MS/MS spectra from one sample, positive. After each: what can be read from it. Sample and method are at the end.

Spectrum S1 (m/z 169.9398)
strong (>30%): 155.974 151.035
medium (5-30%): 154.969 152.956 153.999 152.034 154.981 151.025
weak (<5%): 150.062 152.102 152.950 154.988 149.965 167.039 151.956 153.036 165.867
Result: Reads as inorganic or metal-containing ion. A better scan would help confirm this. Estimated probability 0.78. RT = 8 s

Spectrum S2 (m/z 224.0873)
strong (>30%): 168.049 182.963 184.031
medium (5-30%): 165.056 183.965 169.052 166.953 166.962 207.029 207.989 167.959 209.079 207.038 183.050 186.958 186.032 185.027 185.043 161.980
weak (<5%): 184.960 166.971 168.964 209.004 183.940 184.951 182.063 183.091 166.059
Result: Reads as inorganic or metal-containing ion. A better scan would help confirm this. Estimated probability 0.75. RT = 24 s

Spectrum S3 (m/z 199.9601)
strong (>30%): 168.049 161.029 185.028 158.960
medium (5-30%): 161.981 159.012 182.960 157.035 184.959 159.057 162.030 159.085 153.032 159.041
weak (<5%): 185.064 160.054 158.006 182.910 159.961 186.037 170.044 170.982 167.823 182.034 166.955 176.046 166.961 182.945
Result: Reads as inorganic or metal-containing ion. A better scan would help confirm this. Estimated probability 0.78. RT = 24 s

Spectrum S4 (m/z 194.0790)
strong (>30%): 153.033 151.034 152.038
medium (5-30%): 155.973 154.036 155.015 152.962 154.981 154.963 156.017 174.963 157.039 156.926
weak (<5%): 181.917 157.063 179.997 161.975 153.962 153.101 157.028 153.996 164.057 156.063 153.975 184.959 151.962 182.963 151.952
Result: Reads as inorganic or metal-containing ion. A better scan would help confirm this. Estimated probability 0.78. RT = 25 s

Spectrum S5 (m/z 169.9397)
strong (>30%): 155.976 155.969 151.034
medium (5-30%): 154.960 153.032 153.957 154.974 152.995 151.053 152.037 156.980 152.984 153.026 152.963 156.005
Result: Reads as inorganic or metal-containing ion. A better scan would help confirm this. Estimated probability 0.78. RT = 42 s

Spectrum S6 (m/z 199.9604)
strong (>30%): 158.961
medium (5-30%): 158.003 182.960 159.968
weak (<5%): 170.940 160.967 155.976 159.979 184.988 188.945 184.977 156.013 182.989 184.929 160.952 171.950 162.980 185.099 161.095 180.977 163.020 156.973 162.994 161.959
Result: Reads as inorganic or metal-containing ion. Estimated probability 0.80. RT = 50 s

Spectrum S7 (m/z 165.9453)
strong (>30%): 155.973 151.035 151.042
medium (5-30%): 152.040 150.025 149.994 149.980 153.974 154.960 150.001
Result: Reads as inorganic or metal-containing ion. A better scan would help confirm this. Estimated probability 0.74. RT = 50 s

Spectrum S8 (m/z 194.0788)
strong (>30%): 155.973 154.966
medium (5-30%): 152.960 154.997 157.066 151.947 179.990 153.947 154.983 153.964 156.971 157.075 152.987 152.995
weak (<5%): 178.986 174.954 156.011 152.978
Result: Reads as inorganic or metal-containing ion. Estimated probability 0.80. RT = 52 s

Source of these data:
Source: Zostera marina
Study design: Eelgrass (Zostera marina) leaf surface and whole tissue metabolites were compared across extraction methods by LC-MS/MS to understand chemical defence against epiphytic yeasts. Surface extracts were obtained by C18 adsorption or isopropanol dipping, and whole leaf extracts by methanol extraction before and after surface removal.
Material: leaf
Method: UPLC-QTOF DDA MS/MS, 1 uL injection
Extract: leaf surface, isopropanol dipping
Dataset: Zostera 171106 CDWpeak 150-1200mz
Keywords: seagrass
MassIVE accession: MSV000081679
